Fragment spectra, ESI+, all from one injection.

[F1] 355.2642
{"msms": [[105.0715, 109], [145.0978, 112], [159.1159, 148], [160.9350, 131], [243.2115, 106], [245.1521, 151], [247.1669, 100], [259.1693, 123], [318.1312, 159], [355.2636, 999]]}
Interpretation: The ion is C24H35O2+. A better scan would help confirm this. Eluted at 6.6 min.

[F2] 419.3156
{"msms": [[159.1159, 276, "C12H15+"], [161.1323, 204, "C12H17+"], [199.1499, 110], [295.2479, 138], [337.2512, 271, "C24H33O+ loss of C2H10O3"], [355.2681, 140], [383.2941, 999, "C26H39O2+ loss of 2 H2O"], [384.3011, 118, "C26H40O2+•"], [401.3051, 469, "C26H41O3+ loss of H2O"], [402.3097, 177]]}
Interpretation: C26H43O4+; most likely C26H42O4 as [M+H]+. No structure assigned. Likely class: Steroids and steroid derivatives. Estimated probability 0.87. Eluted at 6.6 min.

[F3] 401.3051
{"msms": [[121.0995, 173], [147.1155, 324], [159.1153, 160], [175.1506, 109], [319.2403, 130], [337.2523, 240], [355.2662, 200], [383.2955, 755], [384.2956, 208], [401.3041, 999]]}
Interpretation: The ion is C26H41O3+. A better scan would help confirm this. Eluted at 6.6 min.

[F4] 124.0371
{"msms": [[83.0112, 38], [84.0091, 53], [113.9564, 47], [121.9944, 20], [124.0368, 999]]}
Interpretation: Ion formula probably C4H7NNaO2+. Eluted at 6.6 min.

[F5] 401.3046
{"msms": [[129.0863, 129], [159.1153, 134], [161.1325, 143, "C12H17+"], [173.1335, 140, "C13H17+"], [199.1447, 85], [337.2497, 123], [355.2661, 166], [383.2946, 999, "C26H39O2+ loss of H2O"], [384.2973, 297], [401.3060, 473, "C26H41O3+ precursor"]]}
Interpretation: The ion is C26H41O3+. A better scan would help confirm this. Estimated probability 0.94. Eluted at 6.6 min.

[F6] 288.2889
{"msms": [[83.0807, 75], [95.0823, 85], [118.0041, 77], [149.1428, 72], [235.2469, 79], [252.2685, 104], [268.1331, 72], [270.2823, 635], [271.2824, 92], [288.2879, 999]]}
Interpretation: Ion formula probably C17H38NO2+. Eluted at 6.6 min.

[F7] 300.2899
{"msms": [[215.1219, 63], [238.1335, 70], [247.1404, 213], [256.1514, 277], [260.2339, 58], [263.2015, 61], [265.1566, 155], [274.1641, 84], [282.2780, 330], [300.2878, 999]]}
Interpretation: The ion is C18H38NO2+. Eluted at 6.6 min.

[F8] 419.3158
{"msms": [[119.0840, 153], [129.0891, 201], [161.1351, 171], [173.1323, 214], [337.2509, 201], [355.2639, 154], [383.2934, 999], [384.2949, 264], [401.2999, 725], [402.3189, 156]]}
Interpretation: The ion is C26H43O4+. Eluted at 6.6 min.

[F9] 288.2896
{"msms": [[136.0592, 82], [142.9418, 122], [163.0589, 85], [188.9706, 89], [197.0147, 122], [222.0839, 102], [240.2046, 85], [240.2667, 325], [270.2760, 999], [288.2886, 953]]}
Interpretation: C17H38NO2+; most likely C17H37NO2 as [M+H]+. No structure assigned. Eluted at 6.7 min.

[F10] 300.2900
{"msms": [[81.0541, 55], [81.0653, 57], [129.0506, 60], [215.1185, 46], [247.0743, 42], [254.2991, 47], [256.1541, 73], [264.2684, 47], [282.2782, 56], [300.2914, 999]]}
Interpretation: The ion is C18H38NO2+. Eluted at 6.7 min.

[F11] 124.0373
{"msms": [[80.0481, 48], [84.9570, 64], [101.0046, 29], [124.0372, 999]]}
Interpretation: Reads as inorganic or metal-containing ion. A better scan would help confirm this. Estimated probability 0.67. Eluted at 6.7 min.

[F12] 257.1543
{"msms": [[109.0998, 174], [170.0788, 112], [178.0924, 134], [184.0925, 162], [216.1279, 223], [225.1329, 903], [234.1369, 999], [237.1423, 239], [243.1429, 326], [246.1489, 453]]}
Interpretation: Unassigned. Eluted at 6.8 min.

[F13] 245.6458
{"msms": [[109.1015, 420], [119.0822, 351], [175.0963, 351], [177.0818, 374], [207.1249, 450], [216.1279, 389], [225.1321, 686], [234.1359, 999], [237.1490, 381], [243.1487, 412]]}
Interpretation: Unknown. Eluted at 6.8 min.

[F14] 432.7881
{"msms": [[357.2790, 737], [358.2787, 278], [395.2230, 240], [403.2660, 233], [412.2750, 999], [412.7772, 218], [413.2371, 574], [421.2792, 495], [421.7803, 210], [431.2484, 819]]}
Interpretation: No confident match or formula. Eluted at 6.9 min.

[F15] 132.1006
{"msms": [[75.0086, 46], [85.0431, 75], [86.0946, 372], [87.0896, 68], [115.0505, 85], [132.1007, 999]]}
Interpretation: Losses from the precursor: CH2O2 to 86.0946. Eluted at 6.9 min.

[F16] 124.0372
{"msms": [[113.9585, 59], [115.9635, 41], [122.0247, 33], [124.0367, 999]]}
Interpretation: Reads as inorganic or metal-containing ion. A better scan would help confirm this. Estimated probability 0.63. Eluted at 6.9 min.

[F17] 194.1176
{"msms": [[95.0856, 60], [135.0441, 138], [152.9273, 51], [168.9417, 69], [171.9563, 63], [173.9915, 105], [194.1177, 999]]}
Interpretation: Ion formula probably C11H16NO2+. Eluted at 6.9 min.

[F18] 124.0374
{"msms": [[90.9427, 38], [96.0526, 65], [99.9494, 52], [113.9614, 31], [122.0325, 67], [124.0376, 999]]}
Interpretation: Reads as inorganic or metal-containing ion. A better scan would help confirm this. Estimated probability 0.68. Eluted at 6.9 min.

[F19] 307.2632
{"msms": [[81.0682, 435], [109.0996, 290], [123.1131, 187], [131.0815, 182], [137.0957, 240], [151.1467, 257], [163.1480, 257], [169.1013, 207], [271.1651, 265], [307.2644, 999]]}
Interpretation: The ion is C20H35O2+. Some main peaks are unassigned, so the spectrum may be mixed. Eluted at 7.0 min.

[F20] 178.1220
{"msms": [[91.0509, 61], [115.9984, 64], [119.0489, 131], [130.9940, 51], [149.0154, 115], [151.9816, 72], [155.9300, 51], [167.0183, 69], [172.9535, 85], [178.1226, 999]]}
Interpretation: Ion formula probably C11H16NO+. Eluted at 7.0 min.

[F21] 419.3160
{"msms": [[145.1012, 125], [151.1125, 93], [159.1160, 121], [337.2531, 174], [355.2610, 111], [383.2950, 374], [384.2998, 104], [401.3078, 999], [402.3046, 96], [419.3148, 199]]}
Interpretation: The ion is C26H43O4+. Eluted at 7.0 min.

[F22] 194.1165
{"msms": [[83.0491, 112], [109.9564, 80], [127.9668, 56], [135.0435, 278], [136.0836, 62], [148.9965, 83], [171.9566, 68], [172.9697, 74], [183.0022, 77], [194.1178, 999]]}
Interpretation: The ion is C11H16NO2+. A better scan would help confirm this. Eluted at 7.0 min.

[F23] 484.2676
{"msms": [[88.0365, 240], [106.0488, 146, "C3H8NO3+"], [155.0099, 72, "C3H8O5P+"], [173.0193, 168], [299.2563, 999, "C18H35O3+"], [300.2649, 228], [312.2561, 99], [379.2230, 263, "C18H36O6P+"], [466.2456, 201], [484.2629, 300, "C21H43NO9P+ precursor"]]}
Interpretation: Probably LPS 15:0, C21H42NO9P, as [M+H]+. Estimated probability 0.75. Eluted at 7.1 min.

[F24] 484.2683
{"msms": [[88.0360, 169], [173.0178, 96], [299.2569, 999, "C18H35O3+"], [300.2647, 239], [312.2496, 114], [379.2299, 356], [443.2567, 79], [466.2536, 108, "C21H41NO8P+ loss of H2O"], [467.2619, 102], [484.2667, 485, "C21H43NO9P+ precursor"]]}
Interpretation: Tentatively the lipid LPS 15:0 (C21H42NO9P, [M+H]+). Estimated probability 0.89. Eluted at 7.1 min.

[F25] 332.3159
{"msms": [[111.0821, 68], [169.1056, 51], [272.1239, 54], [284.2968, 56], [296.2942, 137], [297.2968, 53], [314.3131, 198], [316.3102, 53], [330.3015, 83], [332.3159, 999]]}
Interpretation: The ion is C19H42NO3+. A better scan would help confirm this. Eluted at 7.1 min.

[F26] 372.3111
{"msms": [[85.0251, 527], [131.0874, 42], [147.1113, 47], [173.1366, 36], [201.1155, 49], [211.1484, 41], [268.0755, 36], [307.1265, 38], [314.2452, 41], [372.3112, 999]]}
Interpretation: The ion is C21H42NO4+. Eluted at 7.1 min.

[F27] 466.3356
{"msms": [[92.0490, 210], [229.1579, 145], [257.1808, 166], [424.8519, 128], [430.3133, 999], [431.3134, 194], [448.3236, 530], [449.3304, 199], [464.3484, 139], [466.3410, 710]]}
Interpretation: Losses from the precursor: H2O to 448.3236, 2 H2O to 430.3133. Small ions: 92.0490 C6H6N+. Tentative formulas, best first: C27H48NO3S+ (score 0.44, explains 57%). Eluted at 7.1 min.

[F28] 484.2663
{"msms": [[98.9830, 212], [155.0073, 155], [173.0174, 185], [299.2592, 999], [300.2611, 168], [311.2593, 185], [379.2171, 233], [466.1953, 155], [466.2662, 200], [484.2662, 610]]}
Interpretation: Tentatively the lipid LPS 15:0 (C21H42NO9P, [M+H]+). Eluted at 7.1 min.

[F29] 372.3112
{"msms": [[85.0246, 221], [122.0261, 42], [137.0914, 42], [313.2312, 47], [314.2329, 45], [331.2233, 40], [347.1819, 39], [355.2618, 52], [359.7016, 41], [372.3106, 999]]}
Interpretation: Ion formula probably C21H42NO4+. Eluted at 7.1 min.

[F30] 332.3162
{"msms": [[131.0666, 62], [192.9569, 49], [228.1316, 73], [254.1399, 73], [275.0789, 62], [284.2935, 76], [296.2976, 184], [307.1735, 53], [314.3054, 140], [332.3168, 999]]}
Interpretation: Ion formula probably C19H42NO3+. Eluted at 7.1 min.

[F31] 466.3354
{"msms": [[75.0227, 87], [303.2505, 117], [325.2737, 450, "C20H37O3+"], [339.2802, 129], [381.2297, 115], [430.3115, 999, "C27H44NOS+ loss of 2 H2O"], [431.3223, 197, "C27H45NOS+•"], [448.3243, 421, "C27H46NO2S+ loss of H2O"], [449.3282, 109], [466.3398, 130, "C27H48NO3S+ precursor"]]}
Interpretation: Ion formula probably C27H48NO3S+. Likely class: Steroids and steroid derivatives. Estimated probability 0.61. Eluted at 7.1 min.
Chance of each structure for C27H47NO3S [M+H]+: CSCCNC(=O)CCC(C)C1CCC2C3CCC4CC(O)CCC4(C)C3CC(O)C12C: 20% | CSCCNC(=O)CCC(C)C1CCC2C3C(O)CC4CC(O)CCC4(C)C3CCC12C: 16% | not listed: 64%

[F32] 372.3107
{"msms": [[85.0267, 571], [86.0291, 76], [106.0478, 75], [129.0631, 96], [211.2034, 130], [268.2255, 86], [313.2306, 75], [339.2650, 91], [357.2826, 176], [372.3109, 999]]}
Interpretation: The ion is C21H42NO4+. Eluted at 7.1 min.

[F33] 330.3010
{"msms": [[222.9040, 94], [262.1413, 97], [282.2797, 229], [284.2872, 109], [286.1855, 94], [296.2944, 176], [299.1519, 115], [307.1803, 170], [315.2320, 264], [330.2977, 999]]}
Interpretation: The ion is C19H40NO3+. A better scan would help confirm this. Eluted at 7.2 min.

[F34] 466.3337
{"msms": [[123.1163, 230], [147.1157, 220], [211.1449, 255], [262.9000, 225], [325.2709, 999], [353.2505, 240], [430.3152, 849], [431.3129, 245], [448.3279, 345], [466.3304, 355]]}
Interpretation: Ion formula probably C27H48NO3S+. A better scan would help confirm this. Eluted at 7.2 min.

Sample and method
Organism or sample type: Mus musculus
Acquired on: maXis
Preparation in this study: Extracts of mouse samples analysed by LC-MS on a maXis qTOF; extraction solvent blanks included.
Sample: model: MUP-uPA; genotype: Iga knockout
Title: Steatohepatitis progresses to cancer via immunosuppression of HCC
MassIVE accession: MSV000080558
